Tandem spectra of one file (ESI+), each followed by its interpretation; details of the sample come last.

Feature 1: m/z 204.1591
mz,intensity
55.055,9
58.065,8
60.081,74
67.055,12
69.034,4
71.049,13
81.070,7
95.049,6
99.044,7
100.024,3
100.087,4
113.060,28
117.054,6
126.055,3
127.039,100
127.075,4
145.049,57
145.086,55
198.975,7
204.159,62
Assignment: Best ion formula, uncertain: C10H22NO3+. RT 0.4 min.

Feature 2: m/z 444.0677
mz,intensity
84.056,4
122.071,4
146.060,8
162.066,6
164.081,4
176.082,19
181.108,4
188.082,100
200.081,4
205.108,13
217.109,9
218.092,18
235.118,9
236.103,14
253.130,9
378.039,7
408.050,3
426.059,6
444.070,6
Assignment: Not annotated. RT 0.8 min.

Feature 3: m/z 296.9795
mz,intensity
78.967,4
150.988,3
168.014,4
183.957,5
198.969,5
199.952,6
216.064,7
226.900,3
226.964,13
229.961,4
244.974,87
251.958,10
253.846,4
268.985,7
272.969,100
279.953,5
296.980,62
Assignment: Reads as inorganic or metal-containing ion. Confidence 0.80. RT 0.7 min.

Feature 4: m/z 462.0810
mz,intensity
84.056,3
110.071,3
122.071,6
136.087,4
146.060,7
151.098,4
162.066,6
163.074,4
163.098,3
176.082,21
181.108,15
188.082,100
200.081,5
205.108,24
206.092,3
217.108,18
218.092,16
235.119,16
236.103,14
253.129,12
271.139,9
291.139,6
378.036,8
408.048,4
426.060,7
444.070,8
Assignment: Fragments with one fitting formula: 122.071 C6H8N3+. Formula candidates: C19H17ClN5O7+ (92% of fragment height); C20H21ClN5O2S2+ (100% of fragment height). RT 0.7 min.

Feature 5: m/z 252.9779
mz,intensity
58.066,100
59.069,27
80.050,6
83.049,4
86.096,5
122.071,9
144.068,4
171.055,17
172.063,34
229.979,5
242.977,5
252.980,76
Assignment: Unknown. RT 0.9 min.

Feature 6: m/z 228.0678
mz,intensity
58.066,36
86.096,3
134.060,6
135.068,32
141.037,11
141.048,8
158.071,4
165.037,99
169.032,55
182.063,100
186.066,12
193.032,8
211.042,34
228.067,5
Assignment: Losses from the precursor: NH3 to 211.042, CH2O2 to 182.063. Fragments with one fitting formula: 58.066 C3H8N+. RT 0.6 min.

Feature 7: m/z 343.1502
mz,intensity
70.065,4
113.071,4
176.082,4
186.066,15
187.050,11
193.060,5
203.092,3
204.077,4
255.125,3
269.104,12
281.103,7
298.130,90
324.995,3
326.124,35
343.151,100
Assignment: Losses from the precursor: NH3 to 326.124, CH3NO to 298.130. Formula candidates: C16H27N2O2S2+ (55% of fragment height). Top candidate: [M+H]+ of C16H26N2O2S2. Assuming C16H27N2O2S2+: main product ions: 326.124 C16H24NO2S2+, 298.130 C15H24NOS2+, 281.103 C15H21OS2+, 113.071 C5H9N2O+, 70.065 C4H8N+. RT 0.8 min.

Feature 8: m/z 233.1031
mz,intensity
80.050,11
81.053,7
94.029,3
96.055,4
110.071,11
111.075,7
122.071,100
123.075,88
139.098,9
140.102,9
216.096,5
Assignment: Likely formula C11H12N4O2 ([M+H]+, ion C11H13N4O2+). Confidence 0.80. RT 0.7 min.
Peak formulas, by exact mass: m/z 80.050 C5H6N+; m/z 110.071 C5H8N3+; m/z 122.071 C6H8N3+

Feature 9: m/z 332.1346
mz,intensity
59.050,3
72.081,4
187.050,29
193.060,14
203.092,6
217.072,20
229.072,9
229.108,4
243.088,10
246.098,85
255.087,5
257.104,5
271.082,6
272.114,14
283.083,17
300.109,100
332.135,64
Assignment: Losses from the precursor: CH4O to 300.109, C2H4O2 to 272.114. RT 0.8 min.

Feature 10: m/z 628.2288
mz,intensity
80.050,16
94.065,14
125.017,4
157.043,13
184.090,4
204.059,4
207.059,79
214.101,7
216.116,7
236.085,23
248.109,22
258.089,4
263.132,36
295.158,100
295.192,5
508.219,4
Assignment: Fragments with one fitting formula: 94.065 C6H8N+, 80.050 C5H6N+. RT 0.9 min.

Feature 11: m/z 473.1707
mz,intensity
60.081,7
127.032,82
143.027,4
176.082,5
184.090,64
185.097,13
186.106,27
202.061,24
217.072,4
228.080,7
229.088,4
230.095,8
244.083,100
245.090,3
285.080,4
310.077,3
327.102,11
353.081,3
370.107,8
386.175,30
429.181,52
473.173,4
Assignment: Losses from the precursor: CO2 to 429.181. Fragments with one fitting formula: 60.081 C3H10N+. RT 0.4 min.

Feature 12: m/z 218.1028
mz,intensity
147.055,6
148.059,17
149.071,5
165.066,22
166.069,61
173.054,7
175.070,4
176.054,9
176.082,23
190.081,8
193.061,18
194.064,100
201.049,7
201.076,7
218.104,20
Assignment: Best ion formula, uncertain: C9H16NO5+. A better scan would help confirm this. Much of the strong signal is not assigned to this ion. RT 0.6 min.

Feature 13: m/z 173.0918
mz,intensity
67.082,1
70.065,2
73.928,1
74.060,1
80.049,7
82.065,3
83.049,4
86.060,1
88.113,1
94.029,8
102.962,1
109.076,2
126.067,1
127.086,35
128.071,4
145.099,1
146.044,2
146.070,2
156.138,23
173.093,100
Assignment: Likely formula C7H12N2O3 ([M+H]+, ion C7H13N2O3+). Likely class: Carboxylic acids and derivatives. Confidence 0.89. RT 0.9 min.
Peak formulas, by exact mass: m/z 70.065 C4H8N+; m/z 80.049 C5H6N+ (C2H7NO3 lost); m/z 82.065 C5H8N+ (C2H5NO3 lost); m/z 83.049 C5H7O+ (C2H6N2O2 lost); m/z 94.029 C5H4NO+ (C2H9NO2 lost); m/z 109.076 C6H9N2+ (CH2O2 + H2O lost); m/z 127.086 C6H11N2O+ (CH2O2 lost); m/z 128.071 C6H10NO2+ (CH3NO lost); m/z 173.093 precursor

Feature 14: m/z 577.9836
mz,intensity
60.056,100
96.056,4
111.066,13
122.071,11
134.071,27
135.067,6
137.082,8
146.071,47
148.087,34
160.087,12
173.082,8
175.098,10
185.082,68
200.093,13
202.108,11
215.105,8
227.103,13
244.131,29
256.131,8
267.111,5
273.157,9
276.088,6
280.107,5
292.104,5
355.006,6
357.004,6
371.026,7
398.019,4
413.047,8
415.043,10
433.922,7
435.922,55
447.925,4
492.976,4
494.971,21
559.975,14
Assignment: Fragments with one fitting formula: 173.082 C9H9N4+, 160.087 C9H10N3+, 148.087 C8H10N3+, 146.071 C8H8N3+, 137.082 C6H9N4+, 135.067 C6H7N4+, 134.071 C7H8N3+, 122.071 C6H8N3+, 111.066 C4H7N4+. RT 0.4 min.

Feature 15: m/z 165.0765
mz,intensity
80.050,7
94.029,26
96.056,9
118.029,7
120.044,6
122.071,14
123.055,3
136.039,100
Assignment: Losses from the precursor: HNCO to 122.071. Fragments with one fitting formula: 122.071 C6H8N3+, 96.056 C4H6N3+, 94.029 C5H4NO+, 80.050 C5H6N+. RT 0.7 min.

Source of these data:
Source given for the study: environmental samples
Instrument: Q Exactive
This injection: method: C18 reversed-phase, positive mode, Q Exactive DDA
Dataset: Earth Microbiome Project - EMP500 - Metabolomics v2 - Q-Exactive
